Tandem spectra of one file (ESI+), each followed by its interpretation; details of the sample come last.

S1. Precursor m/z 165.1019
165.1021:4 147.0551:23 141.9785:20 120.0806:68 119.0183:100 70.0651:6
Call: The ion is C9H13N2O+. tR 7.3 min.

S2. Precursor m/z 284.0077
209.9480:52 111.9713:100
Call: [M+H]+ of C7H11NO7P2; best candidate, uncertain: Risedronate, O=P(O)(O)C(O)(Cc1cccnc1)P(=O)(O)O. tR 7.3 min.
Candidates for C7H11NO7P2 [M+H]+, with the chance of each: Risedronate, O=P(O)(O)C(O)(Cc1cccnc1)P(=O)(O)O: 0.66 | not listed: 0.34
Annotated peaks: 209.9480: C4H4O6P2+•

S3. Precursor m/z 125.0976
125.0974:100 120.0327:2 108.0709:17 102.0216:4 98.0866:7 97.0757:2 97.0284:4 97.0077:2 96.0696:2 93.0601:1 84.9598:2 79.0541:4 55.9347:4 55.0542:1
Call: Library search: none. Formula: undetermined. Neutral losses: NH3 to 108.0709, HCN to 98.0866. Low-mass fragments fit 79.0541 C6H7+, 55.0542 C4H7+. tR 7.5 min.

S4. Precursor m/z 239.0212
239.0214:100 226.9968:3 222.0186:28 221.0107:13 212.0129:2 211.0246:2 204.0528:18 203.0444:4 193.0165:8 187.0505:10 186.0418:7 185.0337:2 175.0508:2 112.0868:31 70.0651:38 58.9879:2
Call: Likely formula C10H7ClN2O3 ([M+H]+, ion C10H8ClN2O3+). tR 7.7 min.
Annotated peaks: 239.0214: C10H8ClN2O3+ precursor | 222.0186: C10H7ClN2O2+• | 221.0107: C10H6ClN2O2+ (loss of H2O) | 204.0528: C10H8N2O3+• | 203.0444: C10H7N2O3+ (loss of HCl) | 193.0165: C9H6ClN2O+ (loss of CH2O2) | 187.0505: C10H7N2O2+ (loss of HClO) | 186.0418: C10H6N2O2+• | 175.0508: C9H7N2O2+ (loss of CHClO)

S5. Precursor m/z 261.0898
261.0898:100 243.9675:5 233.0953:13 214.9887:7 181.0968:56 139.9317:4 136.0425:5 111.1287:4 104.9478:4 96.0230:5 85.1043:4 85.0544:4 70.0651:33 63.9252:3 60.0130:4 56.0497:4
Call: Likely formula C10H16N2O4S ([M+H]+, ion C10H17N2O4S+). Class: Carboxylic acids and derivatives. tR 7.8 min.
Candidates for C10H16N2O4S [M+H]+, with the chance of each: CS(=O)(=O)CCC1NC(=O)C2CCCN2C1=O (in silico): 0.20 | not listed: 0.80
Annotated peaks: 261.0898: C10H17N2O4S+ precursor | 233.0953: C9H17N2O3S+ (loss of CO) | 181.0968: C9H13N2O2+ (loss of CH4O2S) | 136.0425: C4H10NO2S+ (loss of C6H7NO2) | 70.0651: C4H8N+ (loss of C6H9NO4S) | 56.0497: C3H6N+

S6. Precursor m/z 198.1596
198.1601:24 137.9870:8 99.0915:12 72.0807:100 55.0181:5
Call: Likely formula C10H19N3O ([M+H]+, ion C10H20N3O+). tR 7.8 min.
Annotated peaks: 198.1601: C10H20N3O+ precursor | 99.0915: C5H11N2+ (loss of C5H9NO) | 72.0807: C4H10N+ (loss of C6H10N2O) | 55.0181: C3H3O+ (loss of C7H17N3)

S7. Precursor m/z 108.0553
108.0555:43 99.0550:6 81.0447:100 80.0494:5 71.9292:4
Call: Likely formula C5H5N3 ([M+H]+, ion C5H6N3+). tR 8.0 min.
Candidates for C5H5N3 [M+H]+, with the chance of each: 2-(1H-pyrazol-5-yl)acetonitrile, N#CCc1ccn[nH]1: 0.07 | 2-(1H-imidazol-5-yl)acetonitrile, N#CCc1cnc[nH]1: 0.07 | not listed: 0.86
Annotated peaks: 108.0555: C5H6N3+ precursor | 81.0447: C4H5N2+ (loss of HCN)

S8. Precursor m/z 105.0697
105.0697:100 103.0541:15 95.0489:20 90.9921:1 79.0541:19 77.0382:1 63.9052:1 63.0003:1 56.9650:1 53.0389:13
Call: The ion is C8H9+. tR 8.0 min.

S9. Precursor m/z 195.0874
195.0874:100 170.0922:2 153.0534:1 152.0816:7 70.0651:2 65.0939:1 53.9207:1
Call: Ion formula probably C8H11N4O2+. tR 8.2 min.
Candidates for C8H10N4O2 [M+H]+, with the chance of each: 8-propyl-3,7-dihydropurine-2,6-dione, CCCc1nc2[nH]c(=O)[nH]c(=O)c2[nH]1: 0.20 | Enprofylline, CCCn1c(=O)[nH]c(=O)c2[nH]cnc21: 0.04 | not listed: 0.76
Annotated peaks: 195.0874: C8H11N4O2+ precursor | 152.0816: C7H10N3O+ (loss of HNCO) | 70.0651: C4H8N+ (loss of C4H3N3O2)

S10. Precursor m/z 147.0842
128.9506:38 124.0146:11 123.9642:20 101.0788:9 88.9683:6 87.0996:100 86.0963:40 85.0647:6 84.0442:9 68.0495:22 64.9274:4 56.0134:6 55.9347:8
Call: The ion is C6H12NO3+. What was isolated is the M+1 isotope of that ion. tR 8.2 min.

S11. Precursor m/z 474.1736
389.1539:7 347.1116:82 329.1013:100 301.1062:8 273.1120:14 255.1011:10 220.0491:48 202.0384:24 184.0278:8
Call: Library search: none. Ranked ion formulas (unconfirmed): C22H29NNaO9+, score 0.09. tR 8.3 min.

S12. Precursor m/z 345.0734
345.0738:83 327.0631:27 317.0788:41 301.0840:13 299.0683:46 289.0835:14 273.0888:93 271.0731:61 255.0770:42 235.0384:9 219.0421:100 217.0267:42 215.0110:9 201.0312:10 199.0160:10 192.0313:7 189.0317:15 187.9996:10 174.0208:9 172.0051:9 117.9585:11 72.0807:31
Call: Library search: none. Formula: undetermined. Neutral losses: H2O to 327.0631, CO to 317.0788, CH2O2 to 299.0683, C2H2O3 to 271.0731. Low-mass fragments fit 72.0807 C4H10N+. tR 8.3 min.

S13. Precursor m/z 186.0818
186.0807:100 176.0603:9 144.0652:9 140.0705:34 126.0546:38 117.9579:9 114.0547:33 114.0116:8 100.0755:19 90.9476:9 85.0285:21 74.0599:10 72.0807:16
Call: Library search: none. Formula: undetermined. tR 8.3 min.

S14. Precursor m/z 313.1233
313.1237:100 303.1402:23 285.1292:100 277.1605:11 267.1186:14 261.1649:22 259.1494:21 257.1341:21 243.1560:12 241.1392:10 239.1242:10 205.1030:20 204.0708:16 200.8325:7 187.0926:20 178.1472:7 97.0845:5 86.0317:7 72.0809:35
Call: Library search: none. Ranked ion formulas (unconfirmed): C10H21N2O9+, score 0.45. Neutral losses: CO to 285.1292, CH2O2 to 267.1186. Low-mass fragments fit 72.0809 C4H10N+. tR 8.3 min.

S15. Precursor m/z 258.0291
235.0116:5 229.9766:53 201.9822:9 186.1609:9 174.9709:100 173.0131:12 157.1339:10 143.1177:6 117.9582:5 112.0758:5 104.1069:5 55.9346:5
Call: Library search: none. Formula: undetermined. tR 8.3 min.

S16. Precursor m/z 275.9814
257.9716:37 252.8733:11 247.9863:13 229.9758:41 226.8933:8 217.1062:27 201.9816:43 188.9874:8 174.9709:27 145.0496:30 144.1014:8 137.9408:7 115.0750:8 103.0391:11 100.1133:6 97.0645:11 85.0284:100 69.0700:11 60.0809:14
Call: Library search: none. Ranked ion formulas (unconfirmed): C10H8Cl2NO4+, score 0.58. The first would be C10H7Cl2NO4 as [M+H]+. If C10H8Cl2NO4+: fragments: 257.9716 C10H6Cl2NO3+, 247.9863 C9H8Cl2NO3+, 229.9758 C9H6Cl2NO2+, 201.9816 C8H6Cl2NO+, 188.9874 C8H7Cl2O+, 174.9709 C7H5Cl2O+, 103.0391 C4H7O3+, 85.0284 C4H5O2+. Neutral losses: H2O to 257.9716, CO to 247.9863, CH2O2 to 229.9758, C2H2O3 to 201.9816. tR 8.3 min.

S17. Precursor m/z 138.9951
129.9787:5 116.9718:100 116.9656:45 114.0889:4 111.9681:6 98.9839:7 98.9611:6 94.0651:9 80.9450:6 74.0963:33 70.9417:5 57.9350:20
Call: Likely inorganic or metal-containing ion. tR 8.4 min.

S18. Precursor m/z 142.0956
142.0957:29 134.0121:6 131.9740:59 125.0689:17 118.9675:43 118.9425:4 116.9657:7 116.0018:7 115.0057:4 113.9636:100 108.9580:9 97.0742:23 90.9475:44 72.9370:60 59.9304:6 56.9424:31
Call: Likely inorganic or metal-containing ion. tR 8.4 min.

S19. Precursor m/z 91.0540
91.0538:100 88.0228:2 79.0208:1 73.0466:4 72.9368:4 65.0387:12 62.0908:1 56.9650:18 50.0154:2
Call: Ion formula probably C7H7+. tR 8.4 min.

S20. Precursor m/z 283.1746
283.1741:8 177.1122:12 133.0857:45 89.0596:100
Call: [M+H]+ of C12H26O7, probably Hexaethylene glycol, OCCOCCOCCOCCOCCOCCO. tR 8.4 min.
Candidates for C12H26O7 [M+H]+, with the chance of each: Hexaethylene glycol, OCCOCCOCCOCCOCCOCCO: 0.83 | not listed: 0.17
Annotated peaks: 283.1741: C12H27O7+ precursor | 177.1122: C8H17O4+ (piece *CCOCCOCCOCCO) | 133.0857: C6H13O3+ (piece *CCOCCOCCO) | 89.0596: C4H9O2+ (piece *CCOCCO)

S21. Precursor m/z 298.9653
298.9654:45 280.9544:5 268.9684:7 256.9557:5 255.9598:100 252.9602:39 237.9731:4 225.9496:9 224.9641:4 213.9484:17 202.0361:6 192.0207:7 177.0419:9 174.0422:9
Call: Ion formula probably C10H8BrN2O4+. tR 8.5 min.
Annotated peaks: 298.9654: C10H8BrN2O4+ precursor | 280.9544: C10H6BrN2O3+ (loss of H2O) | 256.9557: C8H6BrN2O3+ (loss of C2H2O) | 255.9598: C9H7BrNO3+ (loss of HNCO) | 252.9602: C9H6BrN2O2+ (loss of CH2O2) | 225.9496: C8H5BrNO2+ (loss of C2H3NO2)

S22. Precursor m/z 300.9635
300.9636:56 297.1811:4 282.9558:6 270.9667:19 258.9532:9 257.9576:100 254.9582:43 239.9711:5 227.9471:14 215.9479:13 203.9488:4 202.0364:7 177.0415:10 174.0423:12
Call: Ion formula probably C10H10BrN2O2S+. tR 8.5 min.
Annotated peaks: 300.9636: C10H10BrN2O2S+ precursor | 258.9532: C8H8BrN2OS+ (loss of C2H2O) | 257.9576: C9H9BrNOS+ (loss of HNCO) | 254.9582: C9H8BrN2S+ (loss of CH2O2) | 227.9471: C8H7BrNS+ (loss of C2H3NO2) | 215.9479: C7H7BrNS+ (loss of C3H3NO2) | 174.0423: C9H6N2O2+•

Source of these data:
Organism or sample type: Homo sapiens
Preparation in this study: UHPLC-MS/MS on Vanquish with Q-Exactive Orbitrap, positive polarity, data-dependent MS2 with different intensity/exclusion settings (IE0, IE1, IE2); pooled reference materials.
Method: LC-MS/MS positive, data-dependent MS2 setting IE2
Material: serum (reference material SRM 971)
Title: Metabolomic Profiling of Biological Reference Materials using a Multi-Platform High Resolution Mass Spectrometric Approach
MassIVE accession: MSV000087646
